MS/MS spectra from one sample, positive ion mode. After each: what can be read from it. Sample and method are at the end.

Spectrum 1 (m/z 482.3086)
- Small (≤ 10 %): 76.0396 [C2H6NO2+]	85.0649 [C5H9O+]	105.0700 [C8H9+]	109.1012 [C8H13+]	145.1012 [C11H13+]	157.1013 [C12H13+]	163.1119 [C11H15O+]	177.1274 [C12H17O+]	185.1324 [C14H17+]	187.1481 [C14H19+]	189.1639 [C14H21+]	199.1481 [C15H19+]	211.1484 [C16H19+]	321.2573 [C24H33+]	335.2366 [C24H31O+]
- Medium (10–50 %): 81.0701 [C6H9+]	88.0394 [C3H6NO2+]	93.0699 [C7H9+]	95.0855 [C7H11+]	107.0855 [C8H11+]	119.0856 [C9H11+]	121.1012	133.1012 [C10H13+]	135.1168 [C10H15+]	147.1168 [C11H15+]	149.1326 [C11H17+]	159.1170 [C12H15+]	161.1326 [C12H17+]	175.1482 [C13H19+]	201.1637 [C15H21+]	208.0639	215.1797 [C16H23+]	339.2683 [C24H35O+]	464.2832	465.2869
- Large (> 50 %): 126.0220
Call: Ion formula probably C26H44NO7+. This scan alone may not settle the call. Retention 158 s.

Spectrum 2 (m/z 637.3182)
- Medium (10–50 %): 81.0701 [C6H9+]	93.0701 [C7H9+]	107.0856 [C8H11+]	109.1013 [C8H13+]	119.0854 [C9H11+]	121.1012	122.0271 [C3H8NO2S+]	123.1168 [C9H15+]	133.1013 [C10H13+]	135.1169 [C10H15+]	145.1012 [C11H13+]	147.1171 [C11H15+]	149.1328 [C11H17+]	159.1170 [C12H15+]	161.1327 [C12H17+]	163.1120 [C11H15O+]	173.1321 [C13H17+]	175.1482 [C13H19+]	177.1633 [C13H21+]	189.1640 [C14H21+]	191.1796 [C14H23+]	201.1638 [C15H21+]	203.1796 [C15H23+]	204.0863 [C8H14NO5+]	205.1219 [C13H17O2+]	208.0634 [C7H14NO4S+]	288.1254 [C13H22NO4S+]	302.1417 [C14H24NO4S+]	397.3100 [C27H41O2+]	504.3148	523.3286
- Large (> 50 %): 95.0856 [C7H11+]	126.0220 [C2H8NO3S+]	137.1326 [C10H17+]	177.1275 [C12H17O+]	522.3250
Call: Ion formula probably C29H53N2O9S2+. Retention 159 s.

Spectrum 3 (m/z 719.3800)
- Small (≤ 10 %): 127.0586	144.0655	168.0657 [C8H10NO3+]	186.0762 [C8H12NO4+]	205.0901
- Medium (10–50 %): 84.0446 [C4H6NO+]	138.0550 [C7H8NO2+]
- Large (> 50 %): 126.0550 [C6H8NO2+]	204.0869 [C8H14NO5+]
Call: Ion formula probably C34H59N2O12S+. Retention 160 s.

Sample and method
Organism: Homo sapiens
Instrument: Q Exactive
Method: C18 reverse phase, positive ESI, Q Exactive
Extract: ethanol-water (9:1)
Material: feces
